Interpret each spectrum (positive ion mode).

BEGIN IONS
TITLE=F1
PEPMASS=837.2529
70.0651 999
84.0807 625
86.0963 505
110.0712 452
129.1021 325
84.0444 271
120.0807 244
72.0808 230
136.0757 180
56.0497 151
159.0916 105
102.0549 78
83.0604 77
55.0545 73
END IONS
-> Fragments with one fitting formula: 159.0916 C10H11N2+, 136.0757 C8H10NO+, 110.0712 C5H8N3+, 102.0549 C4H8NO2+, 86.0963 C5H12N+, 84.0807 C5H10N+, 84.0444 C4H6NO+, 83.0604 C4H7N2+, 72.0808 C4H10N+, 70.0651 C4H8N+, 56.0497 C3H6N+, 55.0545 C4H7+. Often a marker: 136.0757 (tyrosine immonium), 110.0712 (histidine immonium), 86.0963 (leucine or isoleucine immonium); isomers are possible. Eluted at 5.3 min.

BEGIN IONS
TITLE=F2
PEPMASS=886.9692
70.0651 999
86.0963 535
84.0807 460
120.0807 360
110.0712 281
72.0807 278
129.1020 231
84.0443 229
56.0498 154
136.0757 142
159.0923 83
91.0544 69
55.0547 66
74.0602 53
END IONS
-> Fragments with one fitting formula: 159.0923 C10H11N2+, 136.0757 C8H10NO+, 110.0712 C5H8N3+, 91.0544 C7H7+, 86.0963 C5H12N+, 84.0807 C5H10N+, 84.0443 C4H6NO+, 74.0602 C3H8NO+, 72.0807 C4H10N+, 70.0651 C4H8N+, 56.0498 C3H6N+, 55.0547 C4H7+. Often a marker: 110.0712 (histidine immonium), 86.0963 (leucine or isoleucine immonium), 84.0807 (lysine or pipecolate immonium); isomers are possible. Eluted at 5.4 min.

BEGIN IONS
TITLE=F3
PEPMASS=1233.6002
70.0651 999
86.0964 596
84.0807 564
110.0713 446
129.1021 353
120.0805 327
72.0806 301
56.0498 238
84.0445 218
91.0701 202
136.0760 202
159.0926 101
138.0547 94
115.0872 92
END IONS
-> Fragments with one fitting formula: 138.0547 C7H8NO2+, 136.0760 C8H10NO+, 115.0872 C5H11N2O+, 110.0713 C5H8N3+, 86.0964 C5H12N+, 84.0807 C5H10N+, 84.0445 C4H6NO+, 72.0806 C4H10N+, 70.0651 C4H8N+, 56.0498 C3H6N+. Often a marker: 136.0760 (tyrosine immonium), 110.0713 (histidine immonium), 86.0964 (leucine or isoleucine immonium); isomers are possible. Eluted at 5.3 min.

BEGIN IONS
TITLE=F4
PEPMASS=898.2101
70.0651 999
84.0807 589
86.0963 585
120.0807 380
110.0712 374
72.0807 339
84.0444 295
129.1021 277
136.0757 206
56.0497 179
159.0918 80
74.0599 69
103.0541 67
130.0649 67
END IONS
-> Fragments with one fitting formula: 159.0918 C10H11N2+, 136.0757 C8H10NO+, 130.0649 C9H8N+, 110.0712 C5H8N3+, 103.0541 C8H7+, 86.0963 C5H12N+, 84.0807 C5H10N+, 84.0444 C4H6NO+, 74.0599 C3H8NO+, 72.0807 C4H10N+, 70.0651 C4H8N+, 56.0497 C3H6N+. Often a marker: 136.0757 (tyrosine immonium), 110.0712 (histidine immonium), 86.0963 (leucine or isoleucine immonium); isomers are possible. Eluted at 5.3 min.

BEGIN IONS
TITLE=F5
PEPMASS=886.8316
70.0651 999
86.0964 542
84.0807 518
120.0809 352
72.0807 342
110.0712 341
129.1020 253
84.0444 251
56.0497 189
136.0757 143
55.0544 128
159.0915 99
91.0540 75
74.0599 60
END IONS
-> Fragments with one fitting formula: 159.0915 C10H11N2+, 136.0757 C8H10NO+, 110.0712 C5H8N3+, 91.0540 C7H7+, 86.0964 C5H12N+, 84.0807 C5H10N+, 84.0444 C4H6NO+, 74.0599 C3H8NO+, 72.0807 C4H10N+, 70.0651 C4H8N+, 56.0497 C3H6N+, 55.0544 C4H7+. Often a marker: 110.0712 (histidine immonium), 86.0964 (leucine or isoleucine immonium), 84.0807 (lysine or pipecolate immonium); isomers are possible. Eluted at 5.4 min.

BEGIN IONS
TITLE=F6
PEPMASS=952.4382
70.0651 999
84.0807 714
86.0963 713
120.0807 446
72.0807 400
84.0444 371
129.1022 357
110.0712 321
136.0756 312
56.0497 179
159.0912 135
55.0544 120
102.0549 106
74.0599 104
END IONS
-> Fragments with one fitting formula: 159.0912 C10H11N2+, 136.0756 C8H10NO+, 110.0712 C5H8N3+, 102.0549 C4H8NO2+, 86.0963 C5H12N+, 84.0807 C5H10N+, 84.0444 C4H6NO+, 74.0599 C3H8NO+, 72.0807 C4H10N+, 70.0651 C4H8N+, 56.0497 C3H6N+, 55.0544 C4H7+. Often a marker: 136.0756 (tyrosine immonium), 110.0712 (histidine immonium), 86.0963 (leucine or isoleucine immonium); isomers are possible. Eluted at 5.4 min.

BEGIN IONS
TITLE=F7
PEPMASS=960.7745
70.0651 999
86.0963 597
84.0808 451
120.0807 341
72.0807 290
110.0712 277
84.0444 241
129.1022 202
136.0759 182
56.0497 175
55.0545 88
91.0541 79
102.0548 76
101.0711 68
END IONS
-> Fragments with one fitting formula: 136.0759 C8H10NO+, 110.0712 C5H8N3+, 102.0548 C4H8NO2+, 101.0711 C4H9N2O+, 91.0541 C7H7+, 86.0963 C5H12N+, 84.0808 C5H10N+, 84.0444 C4H6NO+, 72.0807 C4H10N+, 70.0651 C4H8N+, 56.0497 C3H6N+, 55.0545 C4H7+. Often a marker: 136.0759 (tyrosine immonium), 110.0712 (histidine immonium), 86.0963 (leucine or isoleucine immonium); isomers are possible. Eluted at 5.4 min.

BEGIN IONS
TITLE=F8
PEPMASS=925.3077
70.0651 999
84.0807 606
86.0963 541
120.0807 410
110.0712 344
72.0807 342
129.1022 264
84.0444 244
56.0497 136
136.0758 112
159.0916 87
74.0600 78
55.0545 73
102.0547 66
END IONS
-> Fragments with one fitting formula: 159.0916 C10H11N2+, 136.0758 C8H10NO+, 110.0712 C5H8N3+, 102.0547 C4H8NO2+, 86.0963 C5H12N+, 84.0807 C5H10N+, 84.0444 C4H6NO+, 74.0600 C3H8NO+, 72.0807 C4H10N+, 70.0651 C4H8N+, 56.0497 C3H6N+, 55.0545 C4H7+. Often a marker: 110.0712 (histidine immonium), 86.0963 (leucine or isoleucine immonium), 84.0807 (lysine or pipecolate immonium); isomers are possible. Eluted at 5.4 min.

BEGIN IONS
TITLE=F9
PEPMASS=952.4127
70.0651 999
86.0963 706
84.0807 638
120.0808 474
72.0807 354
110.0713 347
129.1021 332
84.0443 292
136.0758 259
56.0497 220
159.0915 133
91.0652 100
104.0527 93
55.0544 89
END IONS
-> Fragments with one fitting formula: 159.0915 C10H11N2+, 136.0758 C8H10NO+, 110.0713 C5H8N3+, 86.0963 C5H12N+, 84.0807 C5H10N+, 84.0443 C4H6NO+, 72.0807 C4H10N+, 70.0651 C4H8N+, 56.0497 C3H6N+, 55.0544 C4H7+. Often a marker: 136.0758 (tyrosine immonium), 110.0713 (histidine immonium), 86.0963 (leucine or isoleucine immonium); isomers are possible. Eluted at 5.3 min.

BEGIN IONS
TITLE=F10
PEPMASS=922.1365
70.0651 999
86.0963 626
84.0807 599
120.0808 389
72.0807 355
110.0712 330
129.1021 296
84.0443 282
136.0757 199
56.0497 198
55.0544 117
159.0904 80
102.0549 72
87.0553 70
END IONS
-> Fragments with one fitting formula: 136.0757 C8H10NO+, 110.0712 C5H8N3+, 102.0549 C4H8NO2+, 87.0553 C3H7N2O+, 86.0963 C5H12N+, 84.0807 C5H10N+, 84.0443 C4H6NO+, 72.0807 C4H10N+, 70.0651 C4H8N+, 56.0497 C3H6N+, 55.0544 C4H7+. Often a marker: 136.0757 (tyrosine immonium), 110.0712 (histidine immonium), 86.0963 (leucine or isoleucine immonium); isomers are possible. Eluted at 5.3 min.

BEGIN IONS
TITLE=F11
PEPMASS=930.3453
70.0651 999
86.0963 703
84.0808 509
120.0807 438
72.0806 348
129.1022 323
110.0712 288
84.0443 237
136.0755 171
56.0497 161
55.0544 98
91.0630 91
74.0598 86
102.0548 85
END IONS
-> Fragments with one fitting formula: 136.0755 C8H10NO+, 110.0712 C5H8N3+, 102.0548 C4H8NO2+, 86.0963 C5H12N+, 84.0808 C5H10N+, 84.0443 C4H6NO+, 74.0598 C3H8NO+, 72.0806 C4H10N+, 70.0651 C4H8N+, 56.0497 C3H6N+, 55.0544 C4H7+. Often a marker: 136.0755 (tyrosine immonium), 110.0712 (histidine immonium), 86.0963 (leucine or isoleucine immonium); isomers are possible. Eluted at 5.4 min.

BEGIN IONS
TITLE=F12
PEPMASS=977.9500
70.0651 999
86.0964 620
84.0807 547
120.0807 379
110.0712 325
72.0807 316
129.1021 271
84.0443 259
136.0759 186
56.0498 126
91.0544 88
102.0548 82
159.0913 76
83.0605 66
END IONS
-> Fragments with one fitting formula: 159.0913 C10H11N2+, 136.0759 C8H10NO+, 110.0712 C5H8N3+, 102.0548 C4H8NO2+, 91.0544 C7H7+, 86.0964 C5H12N+, 84.0807 C5H10N+, 84.0443 C4H6NO+, 83.0605 C4H7N2+, 72.0807 C4H10N+, 70.0651 C4H8N+, 56.0498 C3H6N+. Often a marker: 136.0759 (tyrosine immonium), 110.0712 (histidine immonium), 86.0964 (leucine or isoleucine immonium); isomers are possible. Eluted at 5.3 min.

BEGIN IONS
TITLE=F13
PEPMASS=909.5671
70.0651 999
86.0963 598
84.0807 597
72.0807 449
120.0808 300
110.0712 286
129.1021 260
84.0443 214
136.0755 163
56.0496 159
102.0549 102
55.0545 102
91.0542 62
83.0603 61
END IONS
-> A weak lead: CAR 16:2;O3, C23H41NO7, [2M+Na]+. Another ion of the same compound would help confirm this. Eluted at 5.4 min.
Peak formulas, by exact mass: 55.0545 = C4H7+; 56.0496 = C3H6N+; 70.0651 = C4H8N+; 72.0807 = C4H10N+; 83.0603 = C4H7N2+; 84.0443 = C4H6NO+; 84.0807 = C5H10N+; 86.0963 = C5H12N+; 91.0542 = C7H7+; 102.0549 = C4H8NO2+; 136.0755 = C8H10NO+

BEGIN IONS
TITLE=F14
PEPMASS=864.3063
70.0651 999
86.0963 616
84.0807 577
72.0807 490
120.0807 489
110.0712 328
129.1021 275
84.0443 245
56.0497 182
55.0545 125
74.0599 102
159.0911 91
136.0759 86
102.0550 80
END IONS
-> Fragments with one fitting formula: 159.0911 C10H11N2+, 136.0759 C8H10NO+, 110.0712 C5H8N3+, 102.0550 C4H8NO2+, 86.0963 C5H12N+, 84.0807 C5H10N+, 84.0443 C4H6NO+, 74.0599 C3H8NO+, 72.0807 C4H10N+, 70.0651 C4H8N+, 56.0497 C3H6N+, 55.0545 C4H7+. Often a marker: 110.0712 (histidine immonium), 86.0963 (leucine or isoleucine immonium), 84.0807 (lysine or pipecolate immonium); isomers are possible. Eluted at 5.4 min.

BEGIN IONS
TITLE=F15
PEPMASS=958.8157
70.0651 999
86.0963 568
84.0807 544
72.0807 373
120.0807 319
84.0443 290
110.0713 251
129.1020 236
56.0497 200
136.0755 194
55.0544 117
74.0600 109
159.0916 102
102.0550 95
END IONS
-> Fragments with one fitting formula: 159.0916 C10H11N2+, 136.0755 C8H10NO+, 110.0713 C5H8N3+, 102.0550 C4H8NO2+, 86.0963 C5H12N+, 84.0807 C5H10N+, 84.0443 C4H6NO+, 74.0600 C3H8NO+, 72.0807 C4H10N+, 70.0651 C4H8N+, 56.0497 C3H6N+, 55.0544 C4H7+. Often a marker: 136.0755 (tyrosine immonium), 110.0713 (histidine immonium), 86.0963 (leucine or isoleucine immonium); isomers are possible. Eluted at 5.3 min.

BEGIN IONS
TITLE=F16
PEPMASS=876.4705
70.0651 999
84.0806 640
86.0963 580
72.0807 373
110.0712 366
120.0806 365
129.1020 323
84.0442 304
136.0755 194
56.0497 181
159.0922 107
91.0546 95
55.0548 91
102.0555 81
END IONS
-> Fragments with one fitting formula: 159.0922 C10H11N2+, 136.0755 C8H10NO+, 110.0712 C5H8N3+, 102.0555 C4H8NO2+, 91.0546 C7H7+, 86.0963 C5H12N+, 84.0806 C5H10N+, 84.0442 C4H6NO+, 72.0807 C4H10N+, 70.0651 C4H8N+, 56.0497 C3H6N+, 55.0548 C4H7+. Often a marker: 136.0755 (tyrosine immonium), 110.0712 (histidine immonium), 86.0963 (leucine or isoleucine immonium); isomers are possible. Eluted at 5.3 min.

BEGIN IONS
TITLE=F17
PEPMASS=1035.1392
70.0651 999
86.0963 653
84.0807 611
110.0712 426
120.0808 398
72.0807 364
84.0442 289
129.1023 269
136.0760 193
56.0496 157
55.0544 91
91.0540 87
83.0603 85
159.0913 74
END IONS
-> Fragments with one fitting formula: 159.0913 C10H11N2+, 136.0760 C8H10NO+, 110.0712 C5H8N3+, 91.0540 C7H7+, 86.0963 C5H12N+, 84.0807 C5H10N+, 84.0442 C4H6NO+, 83.0603 C4H7N2+, 72.0807 C4H10N+, 70.0651 C4H8N+, 56.0496 C3H6N+, 55.0544 C4H7+. Often a marker: 136.0760 (tyrosine immonium), 110.0712 (histidine immonium), 86.0963 (leucine or isoleucine immonium); isomers are possible. Eluted at 5.3 min.

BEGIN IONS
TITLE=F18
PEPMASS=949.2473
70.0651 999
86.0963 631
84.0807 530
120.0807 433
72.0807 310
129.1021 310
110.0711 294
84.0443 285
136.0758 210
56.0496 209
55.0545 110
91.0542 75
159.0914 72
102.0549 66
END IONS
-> Fragments with one fitting formula: 159.0914 C10H11N2+, 136.0758 C8H10NO+, 110.0711 C5H8N3+, 102.0549 C4H8NO2+, 91.0542 C7H7+, 86.0963 C5H12N+, 84.0807 C5H10N+, 84.0443 C4H6NO+, 72.0807 C4H10N+, 70.0651 C4H8N+, 56.0496 C3H6N+, 55.0545 C4H7+. Often a marker: 136.0758 (tyrosine immonium), 110.0711 (histidine immonium), 86.0963 (leucine or isoleucine immonium); isomers are possible. Eluted at 5.3 min.

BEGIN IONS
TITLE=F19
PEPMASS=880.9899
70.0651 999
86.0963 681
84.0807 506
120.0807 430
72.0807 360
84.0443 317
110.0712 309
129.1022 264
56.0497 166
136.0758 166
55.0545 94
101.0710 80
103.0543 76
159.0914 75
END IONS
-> Fragments with one fitting formula: 159.0914 C10H11N2+, 136.0758 C8H10NO+, 110.0712 C5H8N3+, 103.0543 C8H7+, 101.0710 C4H9N2O+, 86.0963 C5H12N+, 84.0807 C5H10N+, 84.0443 C4H6NO+, 72.0807 C4H10N+, 70.0651 C4H8N+, 56.0497 C3H6N+, 55.0545 C4H7+. Often a marker: 136.0758 (tyrosine immonium), 110.0712 (histidine immonium), 86.0963 (leucine or isoleucine immonium); isomers are possible. Eluted at 5.3 min.

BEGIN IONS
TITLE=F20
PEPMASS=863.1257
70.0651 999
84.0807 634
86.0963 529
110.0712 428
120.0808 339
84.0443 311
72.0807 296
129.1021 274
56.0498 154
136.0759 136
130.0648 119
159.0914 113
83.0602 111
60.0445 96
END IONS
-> Fragments with one fitting formula: 159.0914 C10H11N2+, 136.0759 C8H10NO+, 130.0648 C9H8N+, 110.0712 C5H8N3+, 86.0963 C5H12N+, 84.0807 C5H10N+, 84.0443 C4H6NO+, 83.0602 C4H7N2+, 72.0807 C4H10N+, 70.0651 C4H8N+, 60.0445 C2H6NO+, 56.0498 C3H6N+. Often a marker: 110.0712 (histidine immonium), 86.0963 (leucine or isoleucine immonium), 84.0807 (lysine or pipecolate immonium); isomers are possible. Eluted at 5.4 min.

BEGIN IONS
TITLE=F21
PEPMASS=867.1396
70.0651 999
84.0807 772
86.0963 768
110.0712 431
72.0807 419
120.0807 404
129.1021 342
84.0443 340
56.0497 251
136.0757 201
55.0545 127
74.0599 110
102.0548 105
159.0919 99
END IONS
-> Fragments with one fitting formula: 159.0919 C10H11N2+, 136.0757 C8H10NO+, 110.0712 C5H8N3+, 102.0548 C4H8NO2+, 86.0963 C5H12N+, 84.0807 C5H10N+, 84.0443 C4H6NO+, 74.0599 C3H8NO+, 72.0807 C4H10N+, 70.0651 C4H8N+, 56.0497 C3H6N+, 55.0545 C4H7+. Often a marker: 136.0757 (tyrosine immonium), 110.0712 (histidine immonium), 86.0963 (leucine or isoleucine immonium); isomers are possible. Eluted at 5.3 min.

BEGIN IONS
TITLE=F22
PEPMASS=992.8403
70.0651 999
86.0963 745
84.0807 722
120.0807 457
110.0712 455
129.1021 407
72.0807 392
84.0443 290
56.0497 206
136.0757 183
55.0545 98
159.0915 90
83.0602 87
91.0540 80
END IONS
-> Fragments with one fitting formula: 159.0915 C10H11N2+, 136.0757 C8H10NO+, 110.0712 C5H8N3+, 91.0540 C7H7+, 86.0963 C5H12N+, 84.0807 C5H10N+, 84.0443 C4H6NO+, 83.0602 C4H7N2+, 72.0807 C4H10N+, 70.0651 C4H8N+, 56.0497 C3H6N+, 55.0545 C4H7+. Often a marker: 136.0757 (tyrosine immonium), 110.0712 (histidine immonium), 86.0963 (leucine or isoleucine immonium); isomers are possible. Eluted at 5.3 min.

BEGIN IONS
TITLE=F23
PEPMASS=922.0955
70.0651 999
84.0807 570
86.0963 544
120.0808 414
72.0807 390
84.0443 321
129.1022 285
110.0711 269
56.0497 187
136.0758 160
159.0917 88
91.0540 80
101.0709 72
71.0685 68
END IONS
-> Fragments with one fitting formula: 159.0917 C10H11N2+, 136.0758 C8H10NO+, 110.0711 C5H8N3+, 101.0709 C4H9N2O+, 91.0540 C7H7+, 86.0963 C5H12N+, 84.0807 C5H10N+, 84.0443 C4H6NO+, 72.0807 C4H10N+, 70.0651 C4H8N+, 56.0497 C3H6N+. Often a marker: 136.0758 (tyrosine immonium), 110.0711 (histidine immonium), 86.0963 (leucine or isoleucine immonium); isomers are possible. Eluted at 5.4 min.

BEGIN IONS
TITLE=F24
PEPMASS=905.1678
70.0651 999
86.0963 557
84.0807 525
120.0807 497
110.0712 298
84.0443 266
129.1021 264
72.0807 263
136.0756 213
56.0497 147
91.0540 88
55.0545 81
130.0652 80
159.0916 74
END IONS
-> Fragments with one fitting formula: 159.0916 C10H11N2+, 136.0756 C8H10NO+, 130.0652 C9H8N+, 110.0712 C5H8N3+, 91.0540 C7H7+, 86.0963 C5H12N+, 84.0807 C5H10N+, 84.0443 C4H6NO+, 72.0807 C4H10N+, 70.0651 C4H8N+, 56.0497 C3H6N+, 55.0545 C4H7+. Often a marker: 136.0756 (tyrosine immonium), 110.0712 (histidine immonium), 86.0963 (leucine or isoleucine immonium); isomers are possible. Eluted at 5.3 min.

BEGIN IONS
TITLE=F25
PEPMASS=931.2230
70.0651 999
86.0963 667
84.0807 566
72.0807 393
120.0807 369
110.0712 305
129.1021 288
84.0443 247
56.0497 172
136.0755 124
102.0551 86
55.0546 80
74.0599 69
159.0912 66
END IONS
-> Fragments with one fitting formula: 159.0912 C10H11N2+, 136.0755 C8H10NO+, 110.0712 C5H8N3+, 102.0551 C4H8NO2+, 86.0963 C5H12N+, 84.0807 C5H10N+, 84.0443 C4H6NO+, 74.0599 C3H8NO+, 72.0807 C4H10N+, 70.0651 C4H8N+, 56.0497 C3H6N+, 55.0546 C4H7+. Often a marker: 110.0712 (histidine immonium), 86.0963 (leucine or isoleucine immonium), 84.0807 (lysine or pipecolate immonium); isomers are possible. Eluted at 5.3 min.

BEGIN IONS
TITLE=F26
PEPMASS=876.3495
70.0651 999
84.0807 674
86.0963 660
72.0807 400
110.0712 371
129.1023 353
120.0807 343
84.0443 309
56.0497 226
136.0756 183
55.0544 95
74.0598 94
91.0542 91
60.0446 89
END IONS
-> Fragments with one fitting formula: 136.0756 C8H10NO+, 110.0712 C5H8N3+, 91.0542 C7H7+, 86.0963 C5H12N+, 84.0807 C5H10N+, 84.0443 C4H6NO+, 74.0598 C3H8NO+, 72.0807 C4H10N+, 70.0651 C4H8N+, 60.0446 C2H6NO+, 56.0497 C3H6N+, 55.0544 C4H7+. Often a marker: 136.0756 (tyrosine immonium), 110.0712 (histidine immonium), 86.0963 (leucine or isoleucine immonium); isomers are possible. Eluted at 5.3 min.

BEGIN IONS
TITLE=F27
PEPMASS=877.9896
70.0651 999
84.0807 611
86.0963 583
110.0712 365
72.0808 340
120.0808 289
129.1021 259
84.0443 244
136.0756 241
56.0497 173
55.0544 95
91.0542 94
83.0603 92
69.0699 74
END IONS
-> Fragments with one fitting formula: 136.0756 C8H10NO+, 110.0712 C5H8N3+, 91.0542 C7H7+, 86.0963 C5H12N+, 84.0807 C5H10N+, 84.0443 C4H6NO+, 83.0603 C4H7N2+, 72.0808 C4H10N+, 70.0651 C4H8N+, 69.0699 C5H9+, 56.0497 C3H6N+, 55.0544 C4H7+. Often a marker: 136.0756 (tyrosine immonium), 110.0712 (histidine immonium), 86.0963 (leucine or isoleucine immonium); isomers are possible. Eluted at 5.3 min.

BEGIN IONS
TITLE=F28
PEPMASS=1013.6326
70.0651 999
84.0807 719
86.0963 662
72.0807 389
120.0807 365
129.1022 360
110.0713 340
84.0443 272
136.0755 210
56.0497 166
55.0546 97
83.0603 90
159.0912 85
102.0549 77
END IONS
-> Fragments with one fitting formula: 159.0912 C10H11N2+, 136.0755 C8H10NO+, 110.0713 C5H8N3+, 102.0549 C4H8NO2+, 86.0963 C5H12N+, 84.0807 C5H10N+, 84.0443 C4H6NO+, 83.0603 C4H7N2+, 72.0807 C4H10N+, 70.0651 C4H8N+, 56.0497 C3H6N+, 55.0546 C4H7+. Often a marker: 136.0755 (tyrosine immonium), 110.0713 (histidine immonium), 86.0963 (leucine or isoleucine immonium); isomers are possible. Eluted at 5.3 min.

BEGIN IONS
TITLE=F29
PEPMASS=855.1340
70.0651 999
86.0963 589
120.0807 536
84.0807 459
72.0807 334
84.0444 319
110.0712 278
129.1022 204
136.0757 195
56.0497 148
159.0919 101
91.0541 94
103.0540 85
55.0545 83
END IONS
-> Fragments with one fitting formula: 159.0919 C10H11N2+, 136.0757 C8H10NO+, 110.0712 C5H8N3+, 103.0540 C8H7+, 91.0541 C7H7+, 86.0963 C5H12N+, 84.0807 C5H10N+, 84.0444 C4H6NO+, 72.0807 C4H10N+, 70.0651 C4H8N+, 56.0497 C3H6N+, 55.0545 C4H7+. Often a marker: 136.0757 (tyrosine immonium), 110.0712 (histidine immonium), 86.0963 (leucine or isoleucine immonium); isomers are possible. Eluted at 5.3 min.

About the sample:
Organism: Mus musculus
Mass spectrometer: Q Exactive
Preparation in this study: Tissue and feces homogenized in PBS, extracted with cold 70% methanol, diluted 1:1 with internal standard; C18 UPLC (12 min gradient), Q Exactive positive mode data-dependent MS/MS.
Material: liver
Extract: 70% methanol
Project: BAAT knockout mouse metabolome
Keywords: Mouse, bile acid, BAAT
Repository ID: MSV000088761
